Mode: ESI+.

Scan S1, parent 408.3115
strong (>30%): 149.0243 [C8H5O3+]
medium (5-30%): 57.0731 71.0879 113.1338 [C8H17+] 167.0347 [C8H7O4+] 261.1504 279.1612 [C16H23O4+ loss of C8H19N] 391.2857 [C24H39O4+ loss of NH3]
weak (<5%): 121.0291 [C7H5O2+]
Best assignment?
Likely formula C24H38O4 ([M+NH4]+, ion C24H42NO4+). Class: Benzene and substituted derivatives. Estimated probability 0.86. Elutes at 4.1 min.
Possible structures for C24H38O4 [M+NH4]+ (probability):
Bis(2-ethylhexyl) terephthalate, CCCCC(CC)COC(=O)c1ccc(C(=O)OCC(CC)CCCC)cc1 (30%)
bis(2-ethylhexyl) benzene-1,3-dicarboxylate, CCCCC(CC)COC(=O)c1cccc(C(=O)OCC(CC)CCCC)c1 (9%)
dioctyl benzene-1,4-dicarboxylate, CCCCCCCCOC(=O)c1ccc(C(=O)OCCCCCCCC)cc1 (6%)
bis(6-methylheptyl) benzene-1,3-dicarboxylate, CC(C)CCCCCOC(=O)c1cccc(C(=O)OCCCCCC(C)C)c1 (4%)
dioctyl benzene-1,3-dicarboxylate, CCCCCCCCOC(=O)c1cccc(C(=O)OCCCCCCCC)c1 (4%)
something else (47%)

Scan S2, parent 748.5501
strong (>30%): 748.5488 [C40H79NO9P+ precursor]
medium (5-30%): 184.0735 [C5H15NO4P+] 358.3689 [C22H48NO2+] 730.5405 [C40H77NO8P+ loss of H2O]
weak (<5%): 340.3570 [C22H46NO+] 341.0946 391.2892 413.2652 [C19H42O7P+] 607.4752
What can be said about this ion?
Best ion formula, uncertain: C40H79NO9P+. A better scan would help confirm this. Estimated probability 0.72. Elutes at 4.2 min.

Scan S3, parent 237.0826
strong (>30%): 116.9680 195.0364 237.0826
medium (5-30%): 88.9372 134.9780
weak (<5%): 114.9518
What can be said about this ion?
Probably not a sample metabolite as such: calcium adduct ion, CaC8H21O3S+. Estimated probability 0.93. Elutes at 4.4 min.

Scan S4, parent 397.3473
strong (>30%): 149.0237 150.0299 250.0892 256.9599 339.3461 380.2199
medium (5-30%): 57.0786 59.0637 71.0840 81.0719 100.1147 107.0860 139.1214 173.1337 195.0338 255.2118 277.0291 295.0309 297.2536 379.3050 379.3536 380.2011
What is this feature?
Best ion formula, uncertain: C28H45O+. Much of the strong signal is not assigned to this ion. Elutes at 4.4 min.

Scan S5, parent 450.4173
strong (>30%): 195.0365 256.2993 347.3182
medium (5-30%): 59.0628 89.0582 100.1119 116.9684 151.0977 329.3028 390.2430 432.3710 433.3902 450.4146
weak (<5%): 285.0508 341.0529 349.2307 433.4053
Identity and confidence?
Precursor loses NH3 to 433.3902. Low-mass fragments fit 100.1119 C6H14N+. Elutes at 3.9 min.

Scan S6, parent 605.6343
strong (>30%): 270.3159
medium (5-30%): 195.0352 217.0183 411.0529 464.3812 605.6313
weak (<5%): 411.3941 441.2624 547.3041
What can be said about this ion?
Tentative formulas, best first: C40H81N2O+ (score 0.22, explains 36%). Elutes at 4.0 min.

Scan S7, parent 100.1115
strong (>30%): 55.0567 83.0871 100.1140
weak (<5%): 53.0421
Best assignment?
Ion formula C6H14N+; adduct and structure open. A better scan would help confirm this. Elutes at 4.4 min.

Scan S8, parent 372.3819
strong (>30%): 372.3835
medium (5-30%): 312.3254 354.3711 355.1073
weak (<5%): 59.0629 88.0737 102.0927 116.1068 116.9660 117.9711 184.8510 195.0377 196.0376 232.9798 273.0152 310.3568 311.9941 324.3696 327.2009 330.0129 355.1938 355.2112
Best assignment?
Precursor loses H2O to 354.3711. Low-mass fragments fit 102.0927 C5H12NO+. Elutes at 4.5 min.

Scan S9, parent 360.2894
strong (>30%): 163.0761 [C10H11O2+ loss of C13H27N] 360.2911 [C23H38NO2+ precursor]
medium (5-30%): 91.0554 [C7H7+] 95.0844 105.0349 [C7H5O+] 119.0844 121.1017 [C9H13+] 131.0856 [C10H11+] 145.0978 147.1134 161.1296 185.1317 [C14H17+ loss of C9H21NO2] 187.1439 209.1212 213.1311 223.1481 258.9477 300.0190 342.3626 343.1034 343.1260 343.1530
What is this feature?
Best ion formula, uncertain: C23H38NO2+. Estimated probability 0.85. Elutes at 3.9 min.

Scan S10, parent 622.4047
strong (>30%): 100.1129 [C6H14N+] 184.0746 [C5H15NO4P+]
medium (5-30%): 195.0385 481.3770 502.2759 578.3220 613.8688
weak (<5%): 125.0001 [C2H6O4P+] 428.3795 501.2693 527.2299 557.2689 562.3345 604.0422 605.3610 620.4797
What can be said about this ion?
Ion formula C31H61NO9P+; adduct and structure open. A better scan would help confirm this. Estimated probability 0.93. Elutes at 3.9 min.

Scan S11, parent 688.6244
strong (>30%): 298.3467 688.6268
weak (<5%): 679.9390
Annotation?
Tentative formulas, best first: C44H82NO4+ (score 0.51, explains 71%). Elutes at 4.2 min.

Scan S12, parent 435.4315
strong (>30%): 100.1125 [C6H14N+] 435.4325 [C28H55N2O+ precursor]
medium (5-30%): 83.0860 [C6H11+] 375.2619
weak (<5%): 195.0359 256.9915 314.9937 343.3016 376.2575
Identity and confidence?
Likely formula C28H54N2O ([M+H]+, ion C28H55N2O+). Estimated probability 0.72. Elutes at 3.9 min.

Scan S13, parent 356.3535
strong (>30%): 338.3440 [C22H44NO+ loss of H2O]
medium (5-30%): 308.3332 [C21H42N+ loss of CH4O2] 320.3307 [C22H42N+ loss of 2 H2O] 339.3231 356.3512 [C22H46NO2+ precursor]
What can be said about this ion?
Likely formula C22H45NO2 ([M+H]+, ion C22H46NO2+). Estimated probability 0.71. Elutes at 4.0 min.

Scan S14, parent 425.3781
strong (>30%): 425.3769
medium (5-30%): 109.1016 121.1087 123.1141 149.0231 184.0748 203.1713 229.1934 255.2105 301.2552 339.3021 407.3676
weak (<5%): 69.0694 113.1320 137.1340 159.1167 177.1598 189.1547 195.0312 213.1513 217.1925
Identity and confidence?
Precursor loses H2O to 407.3676. Low-mass fragments fit 137.1340 C10H17+, 109.1016 C8H13+. Elutes at 4.1 min.

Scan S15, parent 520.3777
strong (>30%): 401.2719 520.3748 [C27H55NO6P+ precursor]
medium (5-30%): 348.3656 [C24H46N+ loss of C3H9O6P] 366.3741 [C24H48NO+ loss of C3H7O5P] 402.2778 446.3330 460.3098 502.3686 [C27H53NO5P+ loss of H2O] 503.3139
weak (<5%): 195.0392 401.2459 414.2828 460.2386
Which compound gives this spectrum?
Best ion formula, uncertain: C27H55NO6P+. A better scan would help confirm this. Estimated probability 0.77. Elutes at 4.1 min.

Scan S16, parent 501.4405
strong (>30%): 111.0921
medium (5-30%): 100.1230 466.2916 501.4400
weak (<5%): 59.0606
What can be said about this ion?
Tentative formulas, best first: C32H57N2O2+ (score 0.34, explains 57%). Low-mass fragments fit 111.0921 C6H11N2+. Elutes at 4.1 min.

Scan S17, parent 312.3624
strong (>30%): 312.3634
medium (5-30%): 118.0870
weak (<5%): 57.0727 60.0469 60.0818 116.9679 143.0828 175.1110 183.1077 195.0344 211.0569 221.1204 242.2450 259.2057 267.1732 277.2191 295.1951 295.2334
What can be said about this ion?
Best ion formula, uncertain: C21H46N+. Elutes at 3.9 min.

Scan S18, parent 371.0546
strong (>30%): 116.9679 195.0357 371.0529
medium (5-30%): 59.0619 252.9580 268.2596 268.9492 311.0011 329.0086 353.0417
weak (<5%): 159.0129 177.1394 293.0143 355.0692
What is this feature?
Reads as metal adduct ion. Estimated probability 0.78. Elutes at 4.4 min.

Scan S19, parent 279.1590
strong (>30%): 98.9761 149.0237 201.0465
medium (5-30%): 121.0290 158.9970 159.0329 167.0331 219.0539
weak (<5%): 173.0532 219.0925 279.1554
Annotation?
Best ion formula, uncertain: C16H23O4+. Possibly formed in the source. Elutes at 4.1 min.

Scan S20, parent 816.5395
strong (>30%): 816.5433 [C43H79NO11P+ precursor]
medium (5-30%): 462.2968 [C23H45NO6P+] 639.4968 657.5092 675.5184 [C41H71O7+ loss of C2H8NO4P] 780.5200 [C43H75NO9P+ loss of 2 H2O] 798.5302 [C43H77NO10P+ loss of H2O]
weak (<5%): 184.0732 [C5H15NO4P+] 301.2147 [C20H29O2+] 339.2912 [C21H39O3+] 341.3045 [C21H41O3+] 357.2417 475.3452 [C29H47O5+] 517.3864 [C32H53O5+] 737.4768 [C41H70O9P+ loss of C2H9NO2] 755.4819 [C41H72O10P+ loss of C2H7NO] 762.5104 799.6124
Best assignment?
Best ion formula, uncertain: C43H79NO11P+. Estimated probability 0.60. Elutes at 4.0 min.

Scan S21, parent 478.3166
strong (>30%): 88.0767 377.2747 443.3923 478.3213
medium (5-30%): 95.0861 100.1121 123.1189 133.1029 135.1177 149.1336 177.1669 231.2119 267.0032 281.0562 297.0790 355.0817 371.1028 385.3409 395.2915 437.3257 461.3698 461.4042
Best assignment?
Low-mass fragments fit 149.1336 C11H17+, 135.1177 C10H15+, 100.1121 C6H14N+, 95.0861 C7H11+, 88.0767 C4H10NO+. Elutes at 4.4 min.

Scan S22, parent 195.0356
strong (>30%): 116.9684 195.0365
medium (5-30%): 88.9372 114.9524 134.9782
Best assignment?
Reads as inorganic or metal-containing ion. Estimated probability 0.80. Elutes at 4.4 min.

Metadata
Organism or sample type: Homo sapiens
Strain: HepG2
Material: cultured liver cells
Method: positive mode QTOF
Study: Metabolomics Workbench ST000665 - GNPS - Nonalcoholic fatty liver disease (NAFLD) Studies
Tags: Metabolomics Workbench, ST000665, MS analysis
